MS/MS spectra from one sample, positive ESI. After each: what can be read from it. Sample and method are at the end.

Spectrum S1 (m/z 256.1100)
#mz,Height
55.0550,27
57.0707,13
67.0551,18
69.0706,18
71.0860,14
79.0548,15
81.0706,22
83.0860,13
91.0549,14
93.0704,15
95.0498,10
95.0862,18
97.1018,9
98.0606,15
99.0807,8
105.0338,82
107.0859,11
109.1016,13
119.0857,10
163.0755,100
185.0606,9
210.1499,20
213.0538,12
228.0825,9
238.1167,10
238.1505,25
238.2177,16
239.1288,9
Ranked ion formulas (unconfirmed): C13H19ClNO2+ (85% of fragment height). Low-mass fragments fit 95.0862 C7H11+, 81.0706 C6H9+, 55.0550 C4H7+. Observed at 4.5 min.

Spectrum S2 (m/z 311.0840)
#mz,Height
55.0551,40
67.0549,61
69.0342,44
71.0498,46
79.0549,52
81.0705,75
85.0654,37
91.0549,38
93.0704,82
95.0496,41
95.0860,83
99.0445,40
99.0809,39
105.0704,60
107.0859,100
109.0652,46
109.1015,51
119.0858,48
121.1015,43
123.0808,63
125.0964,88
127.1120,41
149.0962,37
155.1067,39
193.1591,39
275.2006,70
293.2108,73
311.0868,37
[M+H]+ of C12H14N4O4S; a weak lead is Sulfadimethoxine, COc1cc(NS(=O)(=O)c2ccc(N)cc2)nc(OC)n1 or something close to it. This scan alone may not settle the call. (p = 0.59). Observed at 4.5 min.
Possible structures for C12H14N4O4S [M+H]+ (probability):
- 0.20 Sulfadimethoxine, COc1cc(NS(=O)(=O)c2ccc(N)cc2)nc(OC)n1
- 0.06 Sulfadoxine, COc1ncnc(NS(=O)(=O)c2ccc(N)cc2)c1OC
- 0.74 none of these

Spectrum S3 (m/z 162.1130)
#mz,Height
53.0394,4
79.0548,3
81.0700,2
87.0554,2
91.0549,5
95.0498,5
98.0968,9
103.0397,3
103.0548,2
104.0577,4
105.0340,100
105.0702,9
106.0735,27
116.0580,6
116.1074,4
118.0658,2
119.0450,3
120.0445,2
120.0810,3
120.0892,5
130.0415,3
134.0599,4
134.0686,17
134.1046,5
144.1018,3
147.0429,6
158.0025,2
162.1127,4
Composition C7H16NO3+; not identified further. This scan alone may not settle the call. Much of the strong signal is not assigned to this ion. Observed at 4.5 min.

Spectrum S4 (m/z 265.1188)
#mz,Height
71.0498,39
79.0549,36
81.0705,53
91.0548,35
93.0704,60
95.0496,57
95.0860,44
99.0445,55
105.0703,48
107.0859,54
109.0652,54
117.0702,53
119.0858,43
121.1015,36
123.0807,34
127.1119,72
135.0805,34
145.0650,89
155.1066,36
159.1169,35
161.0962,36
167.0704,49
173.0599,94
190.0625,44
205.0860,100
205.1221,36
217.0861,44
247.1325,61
Tentative composition C13H17N2O4+. This scan alone may not settle the call. (p = 0.79). Observed at 4.5 min.

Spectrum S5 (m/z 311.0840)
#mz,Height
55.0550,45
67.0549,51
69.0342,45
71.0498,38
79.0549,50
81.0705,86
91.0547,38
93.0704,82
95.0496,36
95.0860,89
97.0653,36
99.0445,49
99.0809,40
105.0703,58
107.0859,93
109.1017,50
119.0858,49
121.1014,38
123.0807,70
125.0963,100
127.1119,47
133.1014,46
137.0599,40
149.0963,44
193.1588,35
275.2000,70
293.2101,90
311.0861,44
[M+H]+ of C12H14N4O4S; a weak lead is Sulfadimethoxine, COc1cc(NS(=O)(=O)c2ccc(N)cc2)nc(OC)n1 or something close to it. This scan alone may not settle the call. (p = 0.53). Observed at 4.5 min.
Possible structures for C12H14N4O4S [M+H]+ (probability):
- 0.20 Sulfadimethoxine, COc1cc(NS(=O)(=O)c2ccc(N)cc2)nc(OC)n1
- 0.06 Sulfadoxine, COc1ncnc(NS(=O)(=O)c2ccc(N)cc2)c1OC
- 0.74 none of these

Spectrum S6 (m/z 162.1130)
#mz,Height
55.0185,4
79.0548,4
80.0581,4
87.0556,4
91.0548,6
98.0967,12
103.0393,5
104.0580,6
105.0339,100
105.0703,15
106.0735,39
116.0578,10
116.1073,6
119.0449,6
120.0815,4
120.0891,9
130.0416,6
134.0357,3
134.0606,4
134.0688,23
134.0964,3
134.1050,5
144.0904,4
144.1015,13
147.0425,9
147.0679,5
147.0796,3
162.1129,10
Composition C7H16NO3+; not identified further. This scan alone may not settle the call. Much of the strong signal is not assigned to this ion. Observed at 4.5 min.

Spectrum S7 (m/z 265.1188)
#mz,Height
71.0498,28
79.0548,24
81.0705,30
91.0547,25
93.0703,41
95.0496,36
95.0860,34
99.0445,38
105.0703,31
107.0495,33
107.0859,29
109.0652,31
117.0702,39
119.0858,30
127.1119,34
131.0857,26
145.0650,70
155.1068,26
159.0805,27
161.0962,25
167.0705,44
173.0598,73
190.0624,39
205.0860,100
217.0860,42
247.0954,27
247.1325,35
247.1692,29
Tentative composition C13H17N2O4+. This scan alone may not settle the call. (p = 0.76). Observed at 4.5 min.

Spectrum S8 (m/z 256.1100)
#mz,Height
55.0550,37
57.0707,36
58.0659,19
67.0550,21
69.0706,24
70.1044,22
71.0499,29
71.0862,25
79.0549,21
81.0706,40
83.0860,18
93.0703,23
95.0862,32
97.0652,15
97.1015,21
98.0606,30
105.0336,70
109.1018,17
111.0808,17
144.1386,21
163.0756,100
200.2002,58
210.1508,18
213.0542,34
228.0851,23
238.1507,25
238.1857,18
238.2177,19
Tentative composition C13H19ClNO2+. This spectrum alone may not be enough to confirm it. (p = 0.60). Observed at 4.5 min.
Possible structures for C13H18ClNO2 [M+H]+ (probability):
- 0.14 Radafaxine, CC1NC(C)(C)COC1(O)c1cccc(Cl)c1
- 0.03 hydroxybupropion, CC(NC(C)(C)CO)C(=O)c1cccc(Cl)c1
- 0.83 none of these

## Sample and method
Source given for the study: chemicals
Instrument: Q Exactive Plus
Time: 10080 min
Setting: Bench surface
Dose: 1 uM
Material: carnitine
Title: Swabbing Project Massive Documents data
